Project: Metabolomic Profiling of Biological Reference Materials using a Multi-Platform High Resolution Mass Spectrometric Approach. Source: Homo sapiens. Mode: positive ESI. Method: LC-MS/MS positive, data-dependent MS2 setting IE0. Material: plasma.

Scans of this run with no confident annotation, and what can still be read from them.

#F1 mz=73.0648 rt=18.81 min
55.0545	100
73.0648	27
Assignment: C4H9O+; most likely C4H8O as [M+H]+. No structure assigned. Estimated probability 0.88.
Peak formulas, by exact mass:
55.0545 = C4H7+ (loss of H2O)
73.0648 = C4H9O+ precursor
Chance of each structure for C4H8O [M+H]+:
Butanal, CCCC=O 18%
2-methylpropanal, CC(C)C=O 9%
Butanone, CCC(C)=O 7%
Cyclobutanol, OC1CCC1 5%
Tetrahydrofuran, C1CCOC1 3%
something else 58%

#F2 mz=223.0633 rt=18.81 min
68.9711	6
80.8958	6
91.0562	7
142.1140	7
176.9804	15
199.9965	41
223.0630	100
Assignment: Reads as siloxane background ion. This scan alone may not settle the call. Estimated probability 0.93.

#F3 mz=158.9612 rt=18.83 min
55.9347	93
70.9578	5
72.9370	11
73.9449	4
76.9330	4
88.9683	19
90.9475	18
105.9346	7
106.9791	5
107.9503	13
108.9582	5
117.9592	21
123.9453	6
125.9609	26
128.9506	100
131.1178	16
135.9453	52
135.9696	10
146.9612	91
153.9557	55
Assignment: Reads as inorganic or metal-containing ion. Estimated probability 0.80.

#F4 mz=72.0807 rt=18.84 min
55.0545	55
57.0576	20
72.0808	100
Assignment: C4H10N+; most likely C4H9N as [M+H]+. No structure assigned. Estimated probability 0.92.
Peak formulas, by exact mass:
55.0545 = C4H7+ (loss of NH3)
72.0808 = C4H10N+ precursor
Chance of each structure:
Pyrrolidine, C1CCNC1 as [M+H]+ 25%
1-amino-2-methylpropan-2-ol, CC(C)(O)CN as [M+H-H2O]+ 5%
something else 70%

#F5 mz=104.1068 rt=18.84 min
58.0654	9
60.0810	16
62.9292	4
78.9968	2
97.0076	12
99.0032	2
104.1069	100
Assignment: Tentatively Choline, C[N+](C)(C)CCO or a related isomer (C5H14NO, [M]+). Estimated probability 0.69.
Peak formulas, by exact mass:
58.0654 = C3H8N+ (loss of C2H6O)
60.0810 = C3H10N+ (loss of C2H4O)
104.1069 = C5H14NO+ precursor
Chance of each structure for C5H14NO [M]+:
Choline, C[N+](C)(C)CCO 46%
something else 54%

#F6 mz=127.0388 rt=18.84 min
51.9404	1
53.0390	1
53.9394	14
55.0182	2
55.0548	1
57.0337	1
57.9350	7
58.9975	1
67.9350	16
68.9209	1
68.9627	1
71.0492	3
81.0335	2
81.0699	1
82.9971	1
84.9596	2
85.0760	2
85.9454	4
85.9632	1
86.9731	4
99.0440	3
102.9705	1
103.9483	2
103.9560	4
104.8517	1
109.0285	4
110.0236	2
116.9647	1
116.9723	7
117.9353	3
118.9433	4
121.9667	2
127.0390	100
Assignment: Ion formula C6H7O3+; adduct and structure open.

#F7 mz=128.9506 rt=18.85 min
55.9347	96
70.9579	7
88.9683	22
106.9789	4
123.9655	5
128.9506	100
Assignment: Reads as inorganic or metal-containing ion. Estimated probability 0.80.

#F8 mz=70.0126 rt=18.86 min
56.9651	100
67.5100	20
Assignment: Reads as inorganic or metal-containing ion. This scan alone may not settle the call. Estimated probability 0.78.

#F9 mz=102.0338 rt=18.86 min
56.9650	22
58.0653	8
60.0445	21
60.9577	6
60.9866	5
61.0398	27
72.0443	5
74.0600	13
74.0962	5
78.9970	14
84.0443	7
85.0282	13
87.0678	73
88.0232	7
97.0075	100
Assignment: No annotation.

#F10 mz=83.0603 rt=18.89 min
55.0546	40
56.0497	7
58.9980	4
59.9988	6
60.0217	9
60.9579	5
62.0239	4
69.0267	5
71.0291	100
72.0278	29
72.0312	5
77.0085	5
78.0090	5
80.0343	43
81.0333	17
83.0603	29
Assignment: C4H7N2+; most likely C4H6N2 as [M+H]+. No structure assigned. Some main peaks are unassigned, so the spectrum may be mixed.

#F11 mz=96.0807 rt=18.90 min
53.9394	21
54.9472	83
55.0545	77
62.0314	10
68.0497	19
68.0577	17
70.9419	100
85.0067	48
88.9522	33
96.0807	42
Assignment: Ion formula probably C6H10N+.

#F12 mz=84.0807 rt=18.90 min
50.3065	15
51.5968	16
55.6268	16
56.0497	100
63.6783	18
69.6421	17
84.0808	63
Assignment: C5H10N+; most likely C5H9N as [M+H]+. No structure assigned. This scan alone may not settle the call. Estimated probability 0.85.
Peak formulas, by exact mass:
56.0497 = C3H6N+ (loss of C2H4)
84.0808 = C5H10N+ precursor
Chance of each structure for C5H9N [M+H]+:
1-methyl-1-azaspiro[2.2]pentane, CN1CC12CC2 6%
2-Methylbutyronitrile, CCC(C)C#N 4%
N-ethylcyclopropen-1-amine, CCNC1=CC1 3%
something else 87%

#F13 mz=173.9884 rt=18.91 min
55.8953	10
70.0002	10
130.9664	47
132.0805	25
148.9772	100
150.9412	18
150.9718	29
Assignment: Reads as inorganic or metal-containing ion. Estimated probability 0.80.

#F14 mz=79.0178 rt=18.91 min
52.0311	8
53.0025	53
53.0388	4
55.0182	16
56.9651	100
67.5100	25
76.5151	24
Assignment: Ion formula C5H3O+; adduct and structure open. Possibly formed in the source.

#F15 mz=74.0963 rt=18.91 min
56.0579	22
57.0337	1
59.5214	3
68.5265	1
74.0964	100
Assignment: Ion formula C4H12N+; adduct and structure open.
